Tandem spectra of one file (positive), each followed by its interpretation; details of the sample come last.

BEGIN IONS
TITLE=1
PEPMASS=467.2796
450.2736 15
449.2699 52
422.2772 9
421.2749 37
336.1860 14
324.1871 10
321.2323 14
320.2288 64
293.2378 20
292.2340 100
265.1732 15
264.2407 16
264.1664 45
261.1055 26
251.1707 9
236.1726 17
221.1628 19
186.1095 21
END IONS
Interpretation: Ion formula probably C23H39N4O6+. Estimated probability 0.56. Observed at 4.5 min.
Annotated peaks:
221.1628 C13H21N2O+
251.1707 C9H23N4O4+
261.1055 C10H17N2O6+
264.2407 C16H30N3+
265.1732 C11H25N2O5+
324.1871 C16H26N3O4+
421.2749 C22H37N4O4+ (CH2O2 lost)
449.2699 C23H37N4O5+ (H2O lost)

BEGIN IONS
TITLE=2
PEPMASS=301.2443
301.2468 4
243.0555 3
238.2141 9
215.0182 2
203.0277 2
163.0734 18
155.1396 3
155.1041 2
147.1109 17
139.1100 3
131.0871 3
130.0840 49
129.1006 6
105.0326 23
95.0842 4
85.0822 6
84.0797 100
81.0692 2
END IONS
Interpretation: [M+H]+ of C16H32N2O3; best candidate, uncertain: Lys-C10:0, CCCCCCCCCC(=O)NC(CCCCN)C(=O)O. Likely class: Carboxylic acids and derivatives. A better scan would help confirm this. Estimated probability 0.65. Observed at 4.5 min.
Candidates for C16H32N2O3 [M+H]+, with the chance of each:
Lys-C10:0, CCCCCCCCCC(=O)NC(CCCCN)C(=O)O: 65%
something else: 35%
Annotated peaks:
84.0797 C5H10N+
105.0326 C7H5O+
129.1006 C6H13N2O+
130.0840 C6H12NO2+
147.1109 C6H15N2O2+
163.0734 C10H11O2+
238.2141 C15H28NO+ (CH5NO2 lost)
301.2468 C16H33N2O3+ (precursor)

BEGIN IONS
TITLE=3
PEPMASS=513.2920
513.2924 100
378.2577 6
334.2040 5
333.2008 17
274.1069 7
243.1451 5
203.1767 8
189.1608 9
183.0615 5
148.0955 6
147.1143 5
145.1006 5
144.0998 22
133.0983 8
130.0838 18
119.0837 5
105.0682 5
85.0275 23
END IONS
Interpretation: Ion formula probably C26H45N2O6S+. Estimated probability 0.56. Observed at 4.6 min.
Candidates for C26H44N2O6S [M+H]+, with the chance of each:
CCCCCCCC=CC=CC=CC(CC(=O)OC(CC(=O)[O-])C[N+](C)(C)C)SCC(N)C(=O)O (in silico): 15%
something else: 85%
Annotated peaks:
85.0275 C4H5O2+
105.0682 C8H9+
119.0837 C9H11+
133.0983 C5H13N2O2+
144.0998 C7H14NO2+
148.0955 C6H14NO3+
183.0615 C4H11N2O6+
189.1608 C9H21N2O2+
513.2924 C26H45N2O6S+ (precursor)

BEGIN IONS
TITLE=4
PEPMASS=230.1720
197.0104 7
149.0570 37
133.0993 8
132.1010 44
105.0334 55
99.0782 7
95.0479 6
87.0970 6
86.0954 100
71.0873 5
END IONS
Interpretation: [M+H]+ of C12H23NO3; a weak lead is Leu-C6:0, CCCCCC(=O)NC(CC(C)C)C(=O)O or something close to it. This structure is predicted, not taken from a compound database. Estimated probability 0.51. Observed at 4.7 min.
Candidates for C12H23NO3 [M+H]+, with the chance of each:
Leu-C6:0, CCCCCC(=O)NC(CC(C)C)C(=O)O (in silico): 51%
something else: 49%
Annotated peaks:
86.0954 C5H12N+
95.0479 C6H7O+
105.0334 C7H5O+
132.1010 C6H14NO2+ (C6H10O lost)
133.0993 C10H13+ (C2H11NO3 lost)

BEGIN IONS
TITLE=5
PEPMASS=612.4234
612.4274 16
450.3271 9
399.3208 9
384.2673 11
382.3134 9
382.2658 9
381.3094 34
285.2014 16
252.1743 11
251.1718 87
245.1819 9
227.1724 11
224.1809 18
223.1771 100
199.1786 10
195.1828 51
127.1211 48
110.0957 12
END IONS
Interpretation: Fragments with one fitting formula: 127.1211 C7H15N2+. No confident formula. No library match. Observed at 4.9 min.

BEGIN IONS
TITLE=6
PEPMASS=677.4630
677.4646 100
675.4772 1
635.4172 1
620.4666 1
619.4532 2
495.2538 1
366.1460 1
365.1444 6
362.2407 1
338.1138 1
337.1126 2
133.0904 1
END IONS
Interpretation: Mass differences fit C3H6 to 635.4172. No confident formula. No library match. Observed at 7.6 min.

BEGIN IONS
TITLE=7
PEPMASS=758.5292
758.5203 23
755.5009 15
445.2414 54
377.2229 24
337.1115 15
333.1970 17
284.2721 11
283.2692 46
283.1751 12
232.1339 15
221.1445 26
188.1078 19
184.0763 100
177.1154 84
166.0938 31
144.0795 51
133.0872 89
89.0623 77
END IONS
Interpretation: Ion formula probably C41H77NO9P+. Observed at 8.3 min.
Annotated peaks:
144.0795 C10H10N+
184.0763 C12H10NO+
188.1078 C12H14NO+
232.1339 C14H18NO2+

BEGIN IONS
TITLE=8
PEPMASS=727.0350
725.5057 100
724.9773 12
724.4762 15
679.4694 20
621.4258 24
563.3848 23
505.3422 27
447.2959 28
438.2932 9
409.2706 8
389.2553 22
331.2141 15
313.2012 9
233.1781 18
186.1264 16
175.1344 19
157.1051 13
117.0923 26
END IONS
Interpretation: Fragments with one fitting formula: 117.0923 C6H13O2+. No confident formula. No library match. Observed at 9.2 min.

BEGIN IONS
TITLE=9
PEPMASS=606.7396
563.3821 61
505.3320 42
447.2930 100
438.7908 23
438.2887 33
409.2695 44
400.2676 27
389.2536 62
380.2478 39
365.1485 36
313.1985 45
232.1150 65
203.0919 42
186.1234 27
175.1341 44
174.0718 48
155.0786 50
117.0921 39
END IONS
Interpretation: No confident formula. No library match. Observed at 10.6 min.

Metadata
Source: Homo sapiens
Instrument: maXis
Study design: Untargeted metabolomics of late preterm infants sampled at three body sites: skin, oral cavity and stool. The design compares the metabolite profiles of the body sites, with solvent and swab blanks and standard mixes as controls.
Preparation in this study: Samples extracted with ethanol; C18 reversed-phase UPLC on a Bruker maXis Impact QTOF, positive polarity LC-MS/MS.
Material: feces
Method: C18 RP-UPLC maXis Impact positive mode
Clinical group: healthy late preterm infant
MassIVE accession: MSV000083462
